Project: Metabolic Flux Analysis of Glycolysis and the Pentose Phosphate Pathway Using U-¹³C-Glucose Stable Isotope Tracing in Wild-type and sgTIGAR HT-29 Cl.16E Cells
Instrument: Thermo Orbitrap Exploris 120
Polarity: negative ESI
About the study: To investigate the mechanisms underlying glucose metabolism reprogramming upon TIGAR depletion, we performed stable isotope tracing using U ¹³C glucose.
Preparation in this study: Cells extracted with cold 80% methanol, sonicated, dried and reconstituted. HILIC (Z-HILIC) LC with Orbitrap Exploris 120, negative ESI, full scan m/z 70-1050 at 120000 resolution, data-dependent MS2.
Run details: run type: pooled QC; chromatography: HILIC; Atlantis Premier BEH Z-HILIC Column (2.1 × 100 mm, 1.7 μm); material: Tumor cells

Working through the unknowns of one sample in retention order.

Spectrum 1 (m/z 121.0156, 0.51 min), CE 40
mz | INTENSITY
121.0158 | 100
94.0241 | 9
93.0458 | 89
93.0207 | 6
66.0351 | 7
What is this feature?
Ion formula probably C4HN4O-. A better scan would help confirm this. The spectrum may be mixed.

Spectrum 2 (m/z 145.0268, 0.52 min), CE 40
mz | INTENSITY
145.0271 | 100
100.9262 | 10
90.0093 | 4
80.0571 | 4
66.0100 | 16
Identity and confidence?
Ion formula probably C5HN6-. The spectrum may be mixed.

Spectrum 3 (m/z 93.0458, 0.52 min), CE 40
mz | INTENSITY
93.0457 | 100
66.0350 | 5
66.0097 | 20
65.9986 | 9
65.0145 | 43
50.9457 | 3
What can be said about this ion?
Likely formula C5H6N2 ([M-H]-, ion C5H5N2-). The spectrum may be mixed.
Structure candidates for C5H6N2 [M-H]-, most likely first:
  0.20 4-aminopyridine, N=c1cc[nH]cc1
  0.18 2-ethylpropanedinitrile, CCC(C#N)C#N
  0.07 Glutaronitrile, N#CCCCC#N
  0.55 not listed
Annotated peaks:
  93.0457 C5H5N2- precursor
  66.0350 C4H4N- (HCN lost)
  65.0145 C3HN2- (C2H4 lost)

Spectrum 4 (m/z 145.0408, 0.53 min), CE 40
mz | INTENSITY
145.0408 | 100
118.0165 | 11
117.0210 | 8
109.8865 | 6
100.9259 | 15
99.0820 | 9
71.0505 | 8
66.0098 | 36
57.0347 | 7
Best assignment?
Fragments with one fitting formula: 57.0347 C3H5O-. The spectrum may be mixed.

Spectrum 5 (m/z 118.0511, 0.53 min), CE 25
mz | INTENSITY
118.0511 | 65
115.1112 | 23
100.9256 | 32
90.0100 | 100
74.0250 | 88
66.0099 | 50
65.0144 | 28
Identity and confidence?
Ion formula C4H8NO3-; adduct and structure open. The spectrum may be mixed.

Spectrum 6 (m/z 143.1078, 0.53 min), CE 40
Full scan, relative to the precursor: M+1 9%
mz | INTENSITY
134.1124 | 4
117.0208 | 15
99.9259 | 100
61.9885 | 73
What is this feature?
Ion formula probably C8H15O2-. Some main peaks are unassigned, so the spectrum may be mixed.

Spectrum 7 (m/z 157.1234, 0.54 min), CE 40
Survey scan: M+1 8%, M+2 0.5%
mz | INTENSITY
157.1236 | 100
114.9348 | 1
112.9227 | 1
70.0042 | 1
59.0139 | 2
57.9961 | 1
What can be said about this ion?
Ion formula C9H17O2-; adduct and structure open. A better scan would help confirm this.

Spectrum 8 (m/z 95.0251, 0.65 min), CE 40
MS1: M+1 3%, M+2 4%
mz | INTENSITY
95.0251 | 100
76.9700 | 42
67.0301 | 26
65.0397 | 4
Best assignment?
Likely formula C4H4N2O ([M-H]-, ion C4H3N2O-).

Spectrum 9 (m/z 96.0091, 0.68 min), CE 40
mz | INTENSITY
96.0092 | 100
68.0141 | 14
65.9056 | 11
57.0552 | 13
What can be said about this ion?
Ion formula C4H2NO2-; adduct and structure open. The spectrum may be mixed.

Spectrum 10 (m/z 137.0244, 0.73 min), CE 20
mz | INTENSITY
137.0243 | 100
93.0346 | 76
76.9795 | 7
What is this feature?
Ion formula C7H5O3-; adduct and structure open. A better scan would help confirm this. The spectrum may be mixed.
Annotated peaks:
  137.0243 C7H5O3- precursor
  93.0346 C6H5O- (CO2 lost)

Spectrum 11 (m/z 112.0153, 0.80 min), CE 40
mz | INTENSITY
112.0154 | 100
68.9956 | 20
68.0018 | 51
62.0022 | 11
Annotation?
Likely formula C3H3N3O2 ([M-H]-, ion C3H2N3O2-). The spectrum may be mixed.
Structure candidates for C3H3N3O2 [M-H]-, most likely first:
  0.34 Nitroimidazole, O=[N+]([O-])c1ncc[nH]1
  0.66 not listed
Annotated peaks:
  112.0154 C3H2N3O2- precursor
  68.0018 C2N2O-•

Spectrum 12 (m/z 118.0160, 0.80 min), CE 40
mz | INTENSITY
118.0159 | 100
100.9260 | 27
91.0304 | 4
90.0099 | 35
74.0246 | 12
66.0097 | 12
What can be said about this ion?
Fragments with one fitting formula: 74.0246 C2H4NO2-. Often a marker: 74.0246 (glycinate); isomers are possible. The spectrum may be mixed.

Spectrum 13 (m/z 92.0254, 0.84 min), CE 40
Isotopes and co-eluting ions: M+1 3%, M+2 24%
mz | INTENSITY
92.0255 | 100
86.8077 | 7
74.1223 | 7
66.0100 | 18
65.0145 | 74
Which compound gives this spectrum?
Likely formula C4H3N3 ([M-H]-, ion C4H2N3-).
Annotated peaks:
  92.0255 C4H2N3- precursor
  65.0145 C3HN2- (HCN lost)

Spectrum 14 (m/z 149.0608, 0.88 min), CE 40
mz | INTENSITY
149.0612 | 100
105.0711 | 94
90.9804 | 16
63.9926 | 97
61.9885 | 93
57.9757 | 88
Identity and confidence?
Ion formula C9H9O2-; adduct and structure open. The spectrum may be mixed.

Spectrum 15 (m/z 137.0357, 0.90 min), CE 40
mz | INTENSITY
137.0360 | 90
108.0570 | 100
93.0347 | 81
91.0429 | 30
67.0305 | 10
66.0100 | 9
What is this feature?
Ion formula C6H5N2O2-; adduct and structure open. The spectrum may be mixed.

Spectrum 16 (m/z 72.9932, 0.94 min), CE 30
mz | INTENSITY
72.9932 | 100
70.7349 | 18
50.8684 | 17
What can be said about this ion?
Ion formula probably C2HO3-. Possibly formed in the source. The spectrum may be mixed.

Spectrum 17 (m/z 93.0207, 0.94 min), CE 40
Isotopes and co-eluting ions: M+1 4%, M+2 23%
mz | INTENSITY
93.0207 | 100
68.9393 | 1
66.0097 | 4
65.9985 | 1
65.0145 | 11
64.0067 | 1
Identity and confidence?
Likely formula C3H2N4 ([M-H]-, ion C3HN4-).

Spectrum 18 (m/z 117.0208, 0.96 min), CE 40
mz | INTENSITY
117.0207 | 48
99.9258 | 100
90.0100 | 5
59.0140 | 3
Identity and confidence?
Reads as inorganic or metal-containing ion. A better scan would help confirm this. The spectrum may be mixed.

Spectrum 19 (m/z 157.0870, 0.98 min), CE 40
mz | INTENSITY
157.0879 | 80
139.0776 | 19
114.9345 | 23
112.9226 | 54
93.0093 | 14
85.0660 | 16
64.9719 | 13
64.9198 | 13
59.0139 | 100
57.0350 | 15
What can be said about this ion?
Likely formula C8H14O3 ([M-H]-, ion C8H13O3-). The spectrum may be mixed.

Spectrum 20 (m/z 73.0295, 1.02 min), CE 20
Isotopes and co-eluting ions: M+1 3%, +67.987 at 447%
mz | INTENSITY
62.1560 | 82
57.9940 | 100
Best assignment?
Ion formula C3H5O2-; adduct and structure open. Possibly formed in the source. Some main peaks are unassigned, so the spectrum may be mixed.

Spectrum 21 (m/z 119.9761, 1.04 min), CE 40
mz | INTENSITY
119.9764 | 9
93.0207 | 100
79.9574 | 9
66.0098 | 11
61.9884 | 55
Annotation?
Ion formula probably C2H2NO3S-. This spectrum alone may not be enough to confirm it. The spectrum may be mixed.

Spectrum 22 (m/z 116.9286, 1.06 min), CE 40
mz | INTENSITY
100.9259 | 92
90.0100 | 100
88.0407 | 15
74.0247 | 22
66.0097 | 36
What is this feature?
Unassigned.

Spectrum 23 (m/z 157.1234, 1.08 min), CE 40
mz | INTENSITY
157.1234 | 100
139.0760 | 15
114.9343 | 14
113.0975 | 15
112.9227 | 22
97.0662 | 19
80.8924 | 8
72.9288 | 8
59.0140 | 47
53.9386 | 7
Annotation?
Likely formula C9H18O2 ([M-H]-, ion C9H17O2-). The spectrum may be mixed.
Structure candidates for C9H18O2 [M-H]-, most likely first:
  0.26 Heptyl acetate, CCCCCCCOC(C)=O
  0.07 3,5,5-trimethyl-hexanoic acid, CC(CC(=O)O)CC(C)(C)C
  0.67 not listed
Annotated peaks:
  157.1234 C9H17O2- precursor
  113.0975 C7H13O- (C2H4O lost)
  97.0662 C6H9O- (C3H8O lost)
  59.0140 C2H3O2- (C7H14 lost)

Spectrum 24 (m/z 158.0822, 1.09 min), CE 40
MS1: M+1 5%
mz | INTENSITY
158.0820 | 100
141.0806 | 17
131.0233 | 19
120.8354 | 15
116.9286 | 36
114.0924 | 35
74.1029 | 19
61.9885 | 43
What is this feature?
Ion formula probably C7H12NO3-.
Annotated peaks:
  158.0820 C7H12NO3- precursor
  114.0924 C6H12NO- (CO2 lost)

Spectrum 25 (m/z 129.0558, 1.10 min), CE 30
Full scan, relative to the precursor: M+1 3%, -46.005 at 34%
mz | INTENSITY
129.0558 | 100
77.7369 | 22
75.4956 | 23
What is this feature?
Ion formula C6H9O3-; adduct and structure open. A better scan would help confirm this.

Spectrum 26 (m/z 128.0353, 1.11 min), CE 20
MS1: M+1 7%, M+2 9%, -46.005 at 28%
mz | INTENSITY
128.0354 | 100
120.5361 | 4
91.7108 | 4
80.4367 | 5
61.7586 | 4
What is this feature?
Ion formula probably C5H6NO3-. This ion alone may not settle the call.

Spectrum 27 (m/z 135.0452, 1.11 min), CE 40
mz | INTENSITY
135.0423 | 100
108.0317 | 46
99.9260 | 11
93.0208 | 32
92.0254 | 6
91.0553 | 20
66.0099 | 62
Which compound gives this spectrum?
Likely formula C8H8O2 ([M-H]-, ion C8H7O2-). The spectrum may be mixed.

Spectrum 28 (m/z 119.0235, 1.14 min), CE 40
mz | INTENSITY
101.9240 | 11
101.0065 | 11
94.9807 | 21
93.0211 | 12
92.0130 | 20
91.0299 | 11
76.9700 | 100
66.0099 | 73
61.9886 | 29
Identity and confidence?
Fragments with one fitting formula: 91.0299 C5H3N2-. The spectrum may be mixed.

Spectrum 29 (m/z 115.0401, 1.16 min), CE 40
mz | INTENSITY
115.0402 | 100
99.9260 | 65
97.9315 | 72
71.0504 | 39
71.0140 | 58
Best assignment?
Likely formula C5H8O3 ([M-H]-, ion C5H7O3-). The spectrum may be mixed.
